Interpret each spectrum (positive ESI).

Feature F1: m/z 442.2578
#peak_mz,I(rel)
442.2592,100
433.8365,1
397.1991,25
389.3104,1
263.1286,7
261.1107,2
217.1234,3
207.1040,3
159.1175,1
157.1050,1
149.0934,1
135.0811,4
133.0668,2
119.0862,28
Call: Best ion formula, uncertain: C26H36NO5+. tR 0.9 min.
Fragment ions: 442.2592 C26H36NO5+ (precursor) | 397.1991 C24H29O5+ | 263.1286 C15H19O4+ | 261.1107 C15H17O4+ | 217.1234 C14H17O2+ | 207.1040 C15H13N+• | 159.1175 C12H15+ | 135.0811 C9H11O+ | 119.0862 C9H11+

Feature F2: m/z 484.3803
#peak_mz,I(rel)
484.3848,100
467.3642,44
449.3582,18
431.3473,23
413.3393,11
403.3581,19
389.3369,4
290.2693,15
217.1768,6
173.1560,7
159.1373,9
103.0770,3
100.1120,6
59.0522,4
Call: Low-mass fragments fit 100.1120 C6H14N+. tR 0.9 min.

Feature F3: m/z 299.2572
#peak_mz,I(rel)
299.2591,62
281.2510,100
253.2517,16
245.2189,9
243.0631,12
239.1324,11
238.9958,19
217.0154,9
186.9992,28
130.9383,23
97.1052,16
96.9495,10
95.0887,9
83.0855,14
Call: Best ion formula, uncertain: C18H35O3+. tR 1.0 min.

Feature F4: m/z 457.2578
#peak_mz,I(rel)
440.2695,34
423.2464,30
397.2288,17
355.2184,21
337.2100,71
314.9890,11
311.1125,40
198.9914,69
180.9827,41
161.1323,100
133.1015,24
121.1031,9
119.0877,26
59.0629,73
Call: Low-mass fragments fit 161.1323 C12H17+, 133.1015 C10H13+. tR 1.1 min.

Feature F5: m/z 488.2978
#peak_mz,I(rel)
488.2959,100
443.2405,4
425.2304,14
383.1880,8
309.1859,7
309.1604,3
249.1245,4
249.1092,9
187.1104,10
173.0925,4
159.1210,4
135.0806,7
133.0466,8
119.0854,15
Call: Best ion formula, uncertain: C26H43NNaO6+. tR 1.1 min.
Fragment ions: 488.2959 C26H43NNaO6+ (precursor) | 443.2405 C24H36NaO6+ | 249.1092 C12H18NaO4+ | 187.1104 C11H16NaO+ | 135.0806 C9H11O+ | 119.0854 C9H11+

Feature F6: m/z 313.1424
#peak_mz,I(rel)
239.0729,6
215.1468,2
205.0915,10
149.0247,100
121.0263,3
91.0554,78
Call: [M+H]+ of C19H20O4; probably Benzyl butyl phthalate, CCCCOC(=O)c1ccccc1C(=O)OCc1ccccc1 or a near isomer. Class: Benzene and substituted derivatives. tR 1.1 min.
Candidates for C19H20O4 [M+H]+, with the chance of each: 45% Benzyl butyl phthalate, CCCCOC(=O)c1ccccc1C(=O)OCc1ccccc1 | 55% something else
Fragment ions: 149.0247 C8H5O3+ | 91.0554 C7H7+

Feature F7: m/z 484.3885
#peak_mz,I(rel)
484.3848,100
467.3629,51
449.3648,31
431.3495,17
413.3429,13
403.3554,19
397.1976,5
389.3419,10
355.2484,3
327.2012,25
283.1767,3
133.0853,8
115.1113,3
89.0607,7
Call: Mass differences fit NH3 to 467.3629. Low-mass fragments fit 89.0607 C4H9O2+. tR 1.1 min.

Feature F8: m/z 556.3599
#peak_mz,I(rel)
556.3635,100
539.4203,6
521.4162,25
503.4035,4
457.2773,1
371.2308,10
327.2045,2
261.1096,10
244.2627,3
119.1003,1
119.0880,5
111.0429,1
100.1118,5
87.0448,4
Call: Low-mass fragments fit 100.1118 C6H14N+, 87.0448 C4H7O2+. tR 1.1 min.

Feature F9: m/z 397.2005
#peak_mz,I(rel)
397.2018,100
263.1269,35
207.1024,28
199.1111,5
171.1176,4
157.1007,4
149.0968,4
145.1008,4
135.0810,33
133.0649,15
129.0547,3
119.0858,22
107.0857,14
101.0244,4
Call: Best ion formula, uncertain: C24H29O5+. tR 1.2 min.
Candidates for C24H30O6 [M+H-H2O]+, with the chance of each: 10% Dimethyldibenzylidene sorbitol, Cc1ccc(C2OC3COC(c4ccc(C)c(C)c4)OC3C(C(O)CO)O2)cc1C | 3% Cc1cc(C)cc(C2OC3COC(c4cc(C)cc(C)c4)OC3C(C(O)CO)O2)c1 | 87% something else
Fragment ions: 397.2018 C24H29O5+ (precursor) | 263.1269 C15H19O4+ | 207.1024 C12H15O3+ | 199.1111 C14H15O+ | 171.1176 C13H15+ | 157.1007 C12H13+ | 149.0968 C10H13O+ | 145.1008 C11H13+ | 135.0810 C9H11O+ | 133.0649 C9H9O+ | 129.0547 C6H9O3+ | 119.0858 C9H11+ | 107.0857 C8H11+ | 101.0244 C4H5O3+

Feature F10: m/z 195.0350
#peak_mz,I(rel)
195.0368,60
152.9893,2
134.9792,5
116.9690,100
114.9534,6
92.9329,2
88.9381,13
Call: Likely inorganic or metal-containing ion. tR 1.2 min.

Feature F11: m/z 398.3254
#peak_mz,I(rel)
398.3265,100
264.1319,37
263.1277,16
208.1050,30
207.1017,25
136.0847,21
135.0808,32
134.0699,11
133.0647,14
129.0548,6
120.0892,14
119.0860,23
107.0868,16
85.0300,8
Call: Best ion formula, uncertain: C23H44NO4+. tR 1.2 min.

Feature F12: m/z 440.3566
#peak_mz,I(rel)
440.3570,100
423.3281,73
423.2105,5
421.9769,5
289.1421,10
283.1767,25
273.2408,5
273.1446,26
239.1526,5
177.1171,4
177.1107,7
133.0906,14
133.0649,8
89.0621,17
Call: The ion is C22H50NO7+. A better scan would help confirm this. tR 1.2 min.

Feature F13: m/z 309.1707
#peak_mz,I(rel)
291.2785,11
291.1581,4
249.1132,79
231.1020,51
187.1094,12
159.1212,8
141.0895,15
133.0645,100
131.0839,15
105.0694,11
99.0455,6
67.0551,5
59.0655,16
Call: Best ion formula, uncertain: C17H25O5+. tR 1.4 min.
Fragment ions: 249.1132 C14H17O4+ | 231.1020 C14H15O3+ | 133.0645 C9H9O+ | 105.0694 C8H9+ | 67.0551 C5H7+

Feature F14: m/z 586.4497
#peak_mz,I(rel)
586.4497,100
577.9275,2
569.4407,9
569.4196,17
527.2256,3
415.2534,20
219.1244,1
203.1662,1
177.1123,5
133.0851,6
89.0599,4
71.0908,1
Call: Best ion formula, uncertain: C29H64NO10+. tR 1.4 min.
Candidates for C29H60O10 [M+NH4]+, with the chance of each: 50% CCCCCCCCCCCOCCOCCOCCOCCOCCOCCOCCOCCOCCO | 50% something else
Fragment ions: 586.4497 C29H64NO10+ (precursor) | 415.2534 C18H39O10+ | 219.1244 C10H19O5+ | 177.1123 C8H17O4+ | 133.0851 C6H13O3+ | 89.0599 C4H9O2+

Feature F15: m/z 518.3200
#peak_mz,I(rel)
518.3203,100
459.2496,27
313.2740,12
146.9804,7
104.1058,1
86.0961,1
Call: Tentatively the lipid LPC 16:0 (C24H50NO7P, [M+Na]+). tR 1.6 min.
Fragment ions: 518.3203 C24H50NNaO7P+ (precursor) | 459.2496 C21H41NaO7P+ | 313.2740 C19H37O3+

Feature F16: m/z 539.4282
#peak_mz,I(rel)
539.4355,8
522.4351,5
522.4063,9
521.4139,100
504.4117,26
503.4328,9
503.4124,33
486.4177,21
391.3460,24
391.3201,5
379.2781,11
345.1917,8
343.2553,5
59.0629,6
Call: Best ion formula, uncertain: C32H59O6+. A better scan would help confirm this. tR 1.6 min.

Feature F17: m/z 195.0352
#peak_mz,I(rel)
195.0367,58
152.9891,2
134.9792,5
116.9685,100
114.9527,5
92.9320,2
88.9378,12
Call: Likely inorganic or metal-containing ion. tR 1.6 min.

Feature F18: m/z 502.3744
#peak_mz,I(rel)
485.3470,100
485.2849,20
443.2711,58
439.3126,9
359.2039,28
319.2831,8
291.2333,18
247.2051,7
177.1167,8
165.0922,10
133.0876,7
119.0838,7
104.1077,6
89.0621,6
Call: Best ion formula, uncertain: C27H52NO7+. tR 1.6 min.

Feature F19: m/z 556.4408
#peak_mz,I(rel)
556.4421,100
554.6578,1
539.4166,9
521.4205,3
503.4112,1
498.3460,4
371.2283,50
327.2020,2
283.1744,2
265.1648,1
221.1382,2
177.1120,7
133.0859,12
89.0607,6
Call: [M+NH4]+ of C28H58O9; probably Octaethylene glycol monododecyl ether, CCCCCCCCCCCCOCCOCCOCCOCCOCCOCCOCCOCCO or a near isomer. Class: Organooxygen compounds. tR 1.7 min.
Candidates for C28H58O9 [M+NH4]+, with the chance of each: 71% Octaethylene glycol monododecyl ether, CCCCCCCCCCCCOCCOCCOCCOCCOCCOCCOCCOCCO | 29% something else
Fragment ions: 556.4421 C28H62NO9+ (precursor) | 539.4166 C28H59O9+ | 371.2283 C16H35O9+ | 327.2020 C14H31O8+ | 177.1120 C8H17O4+ | 133.0859 C6H13O3+ | 89.0607 C4H9O2+

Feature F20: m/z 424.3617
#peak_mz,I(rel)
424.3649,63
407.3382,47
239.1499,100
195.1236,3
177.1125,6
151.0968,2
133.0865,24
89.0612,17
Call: [M+NH4]+ of C22H46O6; probably Laureth-5, CCCCCCCCCCCCOCCOCCOCCOCCOCCO or a near isomer. Class: Organooxygen compounds. tR 1.8 min.
Candidates for C22H46O6 [M+NH4]+, with the chance of each: 78% Laureth-5, CCCCCCCCCCCCOCCOCCOCCOCCOCCO | 4% CCCCCCCCCCC(C)OCCOCCOCCOCCOCCO | 18% something else
Fragment ions: 424.3649 C22H50NO6+ (precursor) | 407.3382 C22H47O6+ | 239.1499 C10H23O6+

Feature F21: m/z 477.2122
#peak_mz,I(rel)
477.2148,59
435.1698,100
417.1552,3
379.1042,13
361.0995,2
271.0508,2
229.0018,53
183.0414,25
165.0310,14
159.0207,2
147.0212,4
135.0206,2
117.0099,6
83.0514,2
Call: Best ion formula, uncertain: C22H39O7P2+. Class: Benzene and substituted derivatives. tR 1.8 min.
Fragment ions: 477.2148 C22H39O7P2+ (precursor) | 435.1698 C19H33O7P2+ | 229.0018 C5H11O6P2+ | 165.0310 C5H10O4P+ | 147.0212 C5H8O3P+

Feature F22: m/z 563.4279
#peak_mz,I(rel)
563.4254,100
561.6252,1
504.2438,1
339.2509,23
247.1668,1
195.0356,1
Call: Best ion formula, uncertain: C32H60NaO6+. Another ion of the same compound would help confirm this. tR 1.9 min.
Fragment ions: 563.4254 C32H60NaO6+ (precursor) | 247.1668 C14H24NaO2+

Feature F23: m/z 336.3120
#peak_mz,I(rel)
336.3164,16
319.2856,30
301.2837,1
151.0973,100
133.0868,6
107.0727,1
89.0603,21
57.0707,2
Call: [M+NH4]+ of C18H38O4; probably Triethylene Glycol Monododecyl Ether, CCCCCCCCCCCCOCCOCCOCCO or a near isomer. Class: Organooxygen compounds. tR 1.9 min.
Candidates for C18H38O4 [M+NH4]+, with the chance of each: 80% Triethylene Glycol Monododecyl Ether, CCCCCCCCCCCCOCCOCCOCCO | 3% 2-[2-[2-(10-methylundecoxy)ethoxy]ethoxy]ethanol, CC(C)CCCCCCCCCOCCOCCOCCO | 17% something else
Fragment ions: 319.2856 C18H39O4+ | 151.0973 C6H15O4+

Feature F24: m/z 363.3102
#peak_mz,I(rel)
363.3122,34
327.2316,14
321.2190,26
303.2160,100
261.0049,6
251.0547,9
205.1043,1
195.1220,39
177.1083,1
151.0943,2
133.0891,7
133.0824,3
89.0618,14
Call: The ion is C20H43O5+. A better scan would help confirm this. Much of the strong signal is not assigned to this ion. tR 1.9 min.

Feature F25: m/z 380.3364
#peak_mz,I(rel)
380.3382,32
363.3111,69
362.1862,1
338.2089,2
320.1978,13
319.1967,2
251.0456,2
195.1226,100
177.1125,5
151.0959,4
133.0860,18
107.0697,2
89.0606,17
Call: [M+NH4]+ of C20H42O5; probably 3,6,9,12-Tetraoxatetracosan-1-ol, CCCCCCCCCCCCOCCOCCOCCOCCO or a near isomer. Class: Organooxygen compounds. tR 1.9 min.
Candidates for C20H42O5 [M+NH4]+, with the chance of each: 79% 3,6,9,12-Tetraoxatetracosan-1-ol, CCCCCCCCCCCCOCCOCCOCCOCCO | 4% 2-[2-[2-[2-(3-methylundecoxy)ethoxy]ethoxy]ethoxy]ethanol, CCCCCCCCC(C)CCOCCOCCOCCOCCO | 17% something else
Fragment ions: 380.3382 C20H46NO5+ (precursor) | 363.3111 C20H43O5+ | 195.1226 C8H19O5+ | 151.0959 C6H15O4+

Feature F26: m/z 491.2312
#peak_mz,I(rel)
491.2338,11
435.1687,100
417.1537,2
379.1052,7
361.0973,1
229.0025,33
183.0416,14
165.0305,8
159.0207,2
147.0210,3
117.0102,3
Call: Best ion formula, uncertain: C23H41O7P2+. Class: Benzene and substituted derivatives. tR 1.9 min.
Fragment ions: 491.2338 C23H41O7P2+ (precursor) | 435.1687 C19H33O7P2+ | 379.1052 C15H25O7P2+ | 229.0025 C5H11O6P2+ | 165.0305 C5H10O4P+

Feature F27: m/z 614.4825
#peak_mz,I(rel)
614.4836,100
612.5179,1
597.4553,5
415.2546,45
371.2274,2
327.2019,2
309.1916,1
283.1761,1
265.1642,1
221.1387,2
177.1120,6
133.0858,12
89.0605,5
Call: C31H68NO10+; most likely C31H64O10 as [M+NH4]+. No structure assigned. tR 2.0 min.
Candidates for C31H64O10 [M+NH4]+, with the chance of each: 5% CCCCCCCCCCCCCOCCOCCOCCOCCOCCOCCOCCOCCOCCO | 5% CCCCCCCC(CCCCC)OCCOCCOCCOCCOCCOCCOCCOCCOCCO | 3% CCCCCCCCCCCC(C)OCCOCCOCCOCCOCCOCCOCCOCCOCCO (in silico) | 87% something else
Fragment ions: 614.4836 C31H68NO10+ (precursor) | 597.4553 C31H65O10+ | 415.2546 C18H39O10+ | 371.2274 C16H35O9+ | 221.1387 C10H21O5+ | 177.1120 C8H17O4+ | 133.0858 C6H13O3+ | 89.0605 C4H9O2+

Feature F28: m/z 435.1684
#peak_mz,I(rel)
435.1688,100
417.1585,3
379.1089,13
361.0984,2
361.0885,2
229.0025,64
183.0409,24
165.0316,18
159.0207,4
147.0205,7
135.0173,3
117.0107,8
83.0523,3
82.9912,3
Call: C19H33O7P2+; most likely C19H32O7P2 as [M+H]+. No structure assigned. tR 2.0 min.
Candidates for C19H32O7P2 [M+H]+, with the chance of each: 18% CC(C)(C)c1ccc(OP2OCC(CO)(COP(O)O)CO2)c(C(C)(C)C)c1 (in silico) | 82% something else
Fragment ions: 435.1688 C19H33O7P2+ (precursor) | 417.1585 C19H31O6P2+ | 379.1089 C15H25O7P2+ | 229.0025 C5H11O6P2+ | 165.0316 C5H10O4P+ | 159.0207 C6H8O3P+ | 147.0205 C5H8O3P+

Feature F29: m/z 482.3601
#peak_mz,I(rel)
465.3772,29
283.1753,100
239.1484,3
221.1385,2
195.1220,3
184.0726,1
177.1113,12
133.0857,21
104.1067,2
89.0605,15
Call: Best ion formula, uncertain: C24H53NO6P+. tR 2.1 min.

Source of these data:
Organism: Homo sapiens
Study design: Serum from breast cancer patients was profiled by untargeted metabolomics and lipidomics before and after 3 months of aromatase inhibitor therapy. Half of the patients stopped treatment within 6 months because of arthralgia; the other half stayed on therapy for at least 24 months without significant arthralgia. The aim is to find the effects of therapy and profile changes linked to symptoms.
Method: positive mode
Material: serum
Time: baseline
Clinical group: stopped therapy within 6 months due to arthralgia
Treatment: before aromatase inhibitor therapy
Data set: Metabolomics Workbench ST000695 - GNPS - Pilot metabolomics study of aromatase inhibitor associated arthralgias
